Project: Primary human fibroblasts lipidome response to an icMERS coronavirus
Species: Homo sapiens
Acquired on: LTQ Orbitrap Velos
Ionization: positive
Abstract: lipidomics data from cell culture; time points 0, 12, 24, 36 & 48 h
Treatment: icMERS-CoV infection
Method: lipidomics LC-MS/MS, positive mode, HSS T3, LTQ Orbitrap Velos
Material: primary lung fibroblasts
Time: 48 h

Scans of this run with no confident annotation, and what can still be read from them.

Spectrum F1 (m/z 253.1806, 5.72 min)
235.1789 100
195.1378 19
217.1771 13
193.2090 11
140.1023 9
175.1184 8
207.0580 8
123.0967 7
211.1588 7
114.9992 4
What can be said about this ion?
Ion formula C15H25O3+; adduct and structure open. This scan alone may not settle the call. Some main peaks are unassigned, so the spectrum may be mixed.

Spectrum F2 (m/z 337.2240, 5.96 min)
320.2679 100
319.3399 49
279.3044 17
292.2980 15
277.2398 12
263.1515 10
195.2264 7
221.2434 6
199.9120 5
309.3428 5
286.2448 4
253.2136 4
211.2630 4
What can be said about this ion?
Tentative composition C17H29N4O3+. This scan alone may not settle the call. Some main peaks are unassigned, so the spectrum may be mixed.

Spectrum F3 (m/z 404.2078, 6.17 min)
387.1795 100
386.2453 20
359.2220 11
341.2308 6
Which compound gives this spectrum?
Tentative composition C22H30NO6+. (p = 0.68).
Structure candidates for C22H26O6 [M+NH4]+, most likely first: Schisanhenol B, COc1cc2c(c(O)c1OC)-c1c(cc3c(c1OC)OCO3)CC(C)C(C)C2 16%; (+)Gomisin-M2, COc1cc2c(c(OC)c1OC)-c1c(cc3c(c1O)OCO3)CC(C)C(C)C2 6%; not listed 78%

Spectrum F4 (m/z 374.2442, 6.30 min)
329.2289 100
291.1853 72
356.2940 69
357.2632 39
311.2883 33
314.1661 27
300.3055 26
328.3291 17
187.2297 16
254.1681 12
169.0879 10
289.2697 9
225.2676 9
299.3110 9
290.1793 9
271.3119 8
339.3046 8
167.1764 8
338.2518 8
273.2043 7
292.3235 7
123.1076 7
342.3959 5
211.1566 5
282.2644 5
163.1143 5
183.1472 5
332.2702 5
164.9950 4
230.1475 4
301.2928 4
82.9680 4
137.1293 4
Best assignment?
Tentative composition C21H32N3O3+. This scan alone may not settle the call. Some main peaks are unassigned, so the spectrum may be mixed.

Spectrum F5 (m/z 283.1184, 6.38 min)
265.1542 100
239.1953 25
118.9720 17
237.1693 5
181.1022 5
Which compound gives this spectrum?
Tentative composition C14H19O6+. This scan alone may not settle the call. Some main peaks are unassigned, so the spectrum may be mixed.

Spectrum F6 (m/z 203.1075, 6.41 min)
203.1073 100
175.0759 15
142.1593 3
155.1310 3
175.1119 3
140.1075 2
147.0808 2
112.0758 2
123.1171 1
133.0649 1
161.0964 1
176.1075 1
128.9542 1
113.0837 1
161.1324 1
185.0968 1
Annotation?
Tentative composition C13H15O2+. This spectrum alone may not be enough to confirm it. (p = 0.70)

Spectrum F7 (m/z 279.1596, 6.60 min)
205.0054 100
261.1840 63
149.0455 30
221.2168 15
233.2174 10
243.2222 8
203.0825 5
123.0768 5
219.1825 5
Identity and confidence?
Ion formula C16H23O4+; adduct and structure open. This scan alone may not settle the call. Some main peaks are unassigned, so the spectrum may be mixed.

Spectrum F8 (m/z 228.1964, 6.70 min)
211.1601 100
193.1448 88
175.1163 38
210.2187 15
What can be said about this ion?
Ion formula C13H26NO2+; adduct and structure open. This scan alone may not settle the call. Some main peaks are unassigned, so the spectrum may be mixed.

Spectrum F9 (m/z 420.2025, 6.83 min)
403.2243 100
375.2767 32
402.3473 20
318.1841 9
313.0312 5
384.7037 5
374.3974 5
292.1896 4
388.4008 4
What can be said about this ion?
Tentative composition C22H30NO7+. This ion alone may not settle the call. Some main peaks are unassigned, so the spectrum may be mixed.

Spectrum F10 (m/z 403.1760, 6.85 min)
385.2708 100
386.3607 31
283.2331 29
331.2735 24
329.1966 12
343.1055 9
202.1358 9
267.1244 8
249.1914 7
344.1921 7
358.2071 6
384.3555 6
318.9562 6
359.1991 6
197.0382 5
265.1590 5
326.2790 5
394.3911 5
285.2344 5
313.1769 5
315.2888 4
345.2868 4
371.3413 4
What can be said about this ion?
Main product ions: 267.1244 C14H19O5+, 265.1590 C19H21O+. Tentative composition C22H27O7+. Some main peaks are unassigned, so the spectrum may be mixed.

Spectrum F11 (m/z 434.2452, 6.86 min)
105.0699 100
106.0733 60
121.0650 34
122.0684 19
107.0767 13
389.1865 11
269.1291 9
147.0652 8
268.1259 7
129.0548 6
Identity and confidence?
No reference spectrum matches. No formula scored well. Precursor loses C2H7N to 389.1865. Fragments with one fitting formula: 129.0548 C6H9O3+, 121.0650 C8H9O+, 105.0699 C8H9+.

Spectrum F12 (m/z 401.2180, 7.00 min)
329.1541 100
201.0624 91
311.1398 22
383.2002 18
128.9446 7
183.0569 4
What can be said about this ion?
Ion formula C20H33O8+; adduct and structure open. This scan alone may not settle the call. Some main peaks are unassigned, so the spectrum may be mixed.

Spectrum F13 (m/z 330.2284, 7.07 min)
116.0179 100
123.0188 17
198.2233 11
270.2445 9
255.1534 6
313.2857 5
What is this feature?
Ion formula C17H32NO5+; adduct and structure open. This scan alone may not settle the call. Some main peaks are unassigned, so the spectrum may be mixed.

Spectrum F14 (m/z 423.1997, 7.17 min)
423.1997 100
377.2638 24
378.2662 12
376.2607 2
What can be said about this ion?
Ion formula C20H32NaO8+; adduct and structure open. This ion alone may not settle the call.

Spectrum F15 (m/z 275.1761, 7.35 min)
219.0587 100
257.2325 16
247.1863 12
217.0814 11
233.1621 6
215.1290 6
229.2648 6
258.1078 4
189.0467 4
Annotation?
Tentative composition C16H23N2O2+. This scan alone may not settle the call. Some main peaks are unassigned, so the spectrum may be mixed.

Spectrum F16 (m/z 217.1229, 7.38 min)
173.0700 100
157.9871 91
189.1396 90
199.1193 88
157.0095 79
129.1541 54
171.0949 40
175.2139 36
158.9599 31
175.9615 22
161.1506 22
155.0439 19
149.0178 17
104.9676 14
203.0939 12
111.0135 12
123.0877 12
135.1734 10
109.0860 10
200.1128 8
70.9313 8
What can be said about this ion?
Ion formula C14H17O2+; adduct and structure open. This scan alone may not settle the call. Some main peaks are unassigned, so the spectrum may be mixed.
